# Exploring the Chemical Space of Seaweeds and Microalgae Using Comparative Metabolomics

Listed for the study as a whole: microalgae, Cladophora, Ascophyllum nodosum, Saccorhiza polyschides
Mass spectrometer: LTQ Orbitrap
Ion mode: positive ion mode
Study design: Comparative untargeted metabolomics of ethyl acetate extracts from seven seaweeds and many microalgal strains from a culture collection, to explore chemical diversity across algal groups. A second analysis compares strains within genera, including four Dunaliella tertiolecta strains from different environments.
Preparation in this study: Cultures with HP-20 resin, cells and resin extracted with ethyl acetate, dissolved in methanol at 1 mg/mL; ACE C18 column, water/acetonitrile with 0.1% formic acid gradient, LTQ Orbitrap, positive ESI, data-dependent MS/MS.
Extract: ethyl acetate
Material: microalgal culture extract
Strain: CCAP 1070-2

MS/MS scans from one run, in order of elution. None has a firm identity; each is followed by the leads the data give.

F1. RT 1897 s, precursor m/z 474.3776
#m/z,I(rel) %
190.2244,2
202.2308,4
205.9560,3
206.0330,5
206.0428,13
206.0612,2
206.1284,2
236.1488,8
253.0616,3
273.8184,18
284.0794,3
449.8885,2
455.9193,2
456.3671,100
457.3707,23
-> Mass differences fit H2O to 456.3671. Candidate ion formulas, none certain: C26H52NO6+ (score 0.48, explains 26%). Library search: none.

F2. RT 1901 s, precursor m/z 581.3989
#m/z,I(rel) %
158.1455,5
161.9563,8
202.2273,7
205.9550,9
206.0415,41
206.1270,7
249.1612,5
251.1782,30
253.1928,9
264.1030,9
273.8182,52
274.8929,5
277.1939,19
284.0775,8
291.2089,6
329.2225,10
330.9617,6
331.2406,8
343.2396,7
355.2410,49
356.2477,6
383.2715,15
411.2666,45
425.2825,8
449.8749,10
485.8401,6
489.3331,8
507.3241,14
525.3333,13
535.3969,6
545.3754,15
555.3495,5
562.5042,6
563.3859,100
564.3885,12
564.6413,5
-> C40H53O3+; most likely C40H52O3 as [M+H]+. No structure assigned.

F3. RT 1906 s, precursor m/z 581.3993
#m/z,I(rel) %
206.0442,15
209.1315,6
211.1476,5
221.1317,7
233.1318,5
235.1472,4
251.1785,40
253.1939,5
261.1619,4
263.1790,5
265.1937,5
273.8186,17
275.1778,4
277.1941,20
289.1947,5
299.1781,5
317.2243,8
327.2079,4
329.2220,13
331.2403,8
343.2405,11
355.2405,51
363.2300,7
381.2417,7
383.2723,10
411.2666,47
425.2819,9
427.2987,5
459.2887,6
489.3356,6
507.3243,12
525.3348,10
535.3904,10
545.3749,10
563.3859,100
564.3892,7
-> C40H53O3+; most likely C40H52O3 as [M+H]+. No structure assigned.

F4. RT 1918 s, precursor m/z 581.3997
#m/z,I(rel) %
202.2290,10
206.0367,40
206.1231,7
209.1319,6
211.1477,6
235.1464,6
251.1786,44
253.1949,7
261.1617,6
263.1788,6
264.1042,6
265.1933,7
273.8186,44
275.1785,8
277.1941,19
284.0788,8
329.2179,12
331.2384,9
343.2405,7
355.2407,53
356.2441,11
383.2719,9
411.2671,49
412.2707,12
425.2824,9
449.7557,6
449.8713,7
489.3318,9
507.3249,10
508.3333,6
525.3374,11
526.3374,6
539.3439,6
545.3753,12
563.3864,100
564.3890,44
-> C40H53O3+; most likely C40H52O3 as [M+H]+. No structure assigned.

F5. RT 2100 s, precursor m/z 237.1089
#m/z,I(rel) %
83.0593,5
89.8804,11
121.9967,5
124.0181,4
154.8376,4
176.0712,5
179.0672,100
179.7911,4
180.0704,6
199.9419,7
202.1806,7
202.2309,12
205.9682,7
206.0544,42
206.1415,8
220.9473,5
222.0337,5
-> Candidate ion formulas, none certain: C9H21N2OS2+ (score 0.13, explains 39%). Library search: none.

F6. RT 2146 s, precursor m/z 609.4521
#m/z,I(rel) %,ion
161.9438,3,
188.0679,3,
199.9297,4,
201.1650,4,
202.2364,6,
206.0529,21,
206.1393,4,
215.1791,5,C16H23+
251.0658,3,
265.1948,6,C20H25+
266.0049,4,
267.2097,6,C20H27+
273.8187,28,
283.2050,6,C20H27O+
285.2208,13,C20H29O+
307.2262,23,C19H31O3+
309.2411,8,
357.2422,5,C23H33O3+
359.2568,18,
373.1168,4,
429.4105,3,
444.6599,3,
445.2941,3,
449.8445,5,
485.3242,3,
488.6947,3,
492.5341,3,
499.3927,8,C36H51O+
514.1066,3,
517.4023,33,
518.4071,9,
535.4127,10,
552.3284,4,
591.4394,100,C39H59O4+
592.4431,15,
595.3889,3,
-> Ion formula probably C39H61O5+. Confidence 0.51.

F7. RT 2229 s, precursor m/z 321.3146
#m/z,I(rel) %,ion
89.8825,5,
93.9293,3,
109.8591,3,
111.0415,3,
114.9217,2,
116.9725,3,
117.1365,3,
135.0066,2,
135.9088,3,
159.9884,3,
169.0905,2,
196.8430,3,
199.9275,3,
201.9105,3,
202.2362,5,
204.7826,3,
206.0301,4,
206.0449,7,
206.0548,21,
206.0704,6,
219.2097,3,
219.2590,3,
264.1057,5,
265.2462,3,
273.8189,29,
275.2992,3,
284.0794,5,
294.7201,3,
303.3042,100,C22H39+
-> Ion formula probably C22H41O+. This ion alone may not settle the call. Confidence 0.60.

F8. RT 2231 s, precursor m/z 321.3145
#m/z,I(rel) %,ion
79.9919,2,
83.9863,2,
89.8828,7,
109.1019,3,
111.1043,3,
118.0301,3,
121.9848,3,
145.1048,3,
157.0374,3,
166.0271,3,
170.8858,3,
199.9449,6,
201.8173,3,
202.2360,4,
205.9658,5,
206.0517,26,
206.1375,4,
221.2251,5,
263.1953,4,
264.1065,5,
273.8188,32,
284.0799,4,
303.3040,100,C22H39+
304.3073,4,
-> Ion formula probably C22H41O+. Confidence 0.67.
Structure candidates for C22H40O [M+H]+, most likely first: 0.08 docosa-2,4-dienal, CCCCCCCCCCCCCCCCCC=CC=CC=O; 0.07 2-ethyl-3-[(2Z,5Z)-octadeca-2,5-dienyl]oxirane, CCCCCCCCCCCCC=CCC=CCC1OC1CC; 0.07 2-dodecyl-3-[(2Z,5Z)-octa-2,5-dienyl]oxirane, CCC=CCC=CCC1OC1CCCCCCCCCCCC; 0.04 2-pentadec-2-enyl-3-pent-2-enyloxirane, CCC=CCC1OC1CC=CCCCCCCCCCCCC; 0.74 other

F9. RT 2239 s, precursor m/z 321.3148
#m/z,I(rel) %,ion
75.9132,4,
84.9100,4,
87.9257,4,
89.8825,6,
89.8932,4,
130.9999,4,
136.8461,4,
137.1705,3,
199.9466,5,
202.2359,8,
205.9702,8,
206.0546,37,
225.9093,5,
253.0579,5,
264.1051,7,
265.8091,5,
273.8192,46,
284.0810,7,
285.1842,4,
295.1142,4,
303.3041,100,C22H39+
-> Ion formula probably C22H41O+. This ion alone may not settle the call. Confidence 0.63.

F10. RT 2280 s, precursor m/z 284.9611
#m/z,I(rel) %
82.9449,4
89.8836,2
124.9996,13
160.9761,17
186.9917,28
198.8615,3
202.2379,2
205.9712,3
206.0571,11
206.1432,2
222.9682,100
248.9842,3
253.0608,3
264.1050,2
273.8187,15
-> Tentatively Tris(2-chloroethyl) phosphate, O=P(OCCCl)(OCCCl)OCCCl or a related isomer (C6H12Cl3O4P, [M+H]+). Confidence 0.54.
Structure candidates for C6H12Cl3O4P [M+H]+, most likely first: 0.41 Tris(2-chloroethyl) phosphate, O=P(OCCCl)(OCCCl)OCCCl; 0.59 other

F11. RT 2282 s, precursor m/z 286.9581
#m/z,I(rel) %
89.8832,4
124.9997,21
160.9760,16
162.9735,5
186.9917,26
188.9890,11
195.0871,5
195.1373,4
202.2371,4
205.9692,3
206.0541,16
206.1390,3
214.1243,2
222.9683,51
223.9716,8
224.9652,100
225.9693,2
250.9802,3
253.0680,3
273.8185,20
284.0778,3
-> Ion formula probably C6H13Cl3O4P+. The selected precursor is its M+2 isotope peak.

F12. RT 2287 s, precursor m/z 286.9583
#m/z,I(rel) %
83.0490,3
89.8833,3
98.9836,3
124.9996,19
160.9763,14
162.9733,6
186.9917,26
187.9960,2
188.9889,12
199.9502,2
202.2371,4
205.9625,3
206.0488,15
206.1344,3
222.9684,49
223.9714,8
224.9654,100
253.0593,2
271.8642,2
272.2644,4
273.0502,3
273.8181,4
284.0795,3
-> Ion formula probably C6H13Cl3O4P+. The selected precursor is its M+2 isotope peak.

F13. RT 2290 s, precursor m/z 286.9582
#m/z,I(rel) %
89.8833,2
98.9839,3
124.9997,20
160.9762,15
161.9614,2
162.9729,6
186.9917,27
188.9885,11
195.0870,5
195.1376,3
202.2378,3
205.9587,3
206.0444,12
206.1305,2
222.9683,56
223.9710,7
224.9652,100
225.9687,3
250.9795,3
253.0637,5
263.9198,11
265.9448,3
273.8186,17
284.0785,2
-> Ion formula probably C6H13Cl3O4P+. The selected precursor is its M+2 isotope peak.

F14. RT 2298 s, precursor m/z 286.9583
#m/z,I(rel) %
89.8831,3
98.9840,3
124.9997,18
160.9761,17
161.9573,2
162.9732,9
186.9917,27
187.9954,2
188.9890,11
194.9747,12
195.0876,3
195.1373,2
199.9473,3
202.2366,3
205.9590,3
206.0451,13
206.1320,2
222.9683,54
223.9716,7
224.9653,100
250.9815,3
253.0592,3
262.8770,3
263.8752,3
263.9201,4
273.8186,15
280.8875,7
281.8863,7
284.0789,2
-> Reads as inorganic or metal-containing ion. Confidence 0.80.

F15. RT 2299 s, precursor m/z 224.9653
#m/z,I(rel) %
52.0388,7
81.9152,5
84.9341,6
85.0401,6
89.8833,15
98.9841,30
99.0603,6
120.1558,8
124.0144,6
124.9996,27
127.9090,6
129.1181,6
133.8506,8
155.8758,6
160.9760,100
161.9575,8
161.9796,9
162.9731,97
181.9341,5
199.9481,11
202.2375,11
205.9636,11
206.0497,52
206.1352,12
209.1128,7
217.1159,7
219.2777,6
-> Reads as inorganic or metal-containing ion. Confidence 0.80.

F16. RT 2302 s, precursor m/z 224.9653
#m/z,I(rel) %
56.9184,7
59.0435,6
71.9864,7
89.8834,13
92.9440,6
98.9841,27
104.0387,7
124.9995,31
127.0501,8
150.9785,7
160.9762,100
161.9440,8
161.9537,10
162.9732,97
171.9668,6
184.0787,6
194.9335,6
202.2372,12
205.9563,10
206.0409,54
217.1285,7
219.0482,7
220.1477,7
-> Reads as inorganic or metal-containing ion. Confidence 0.80.
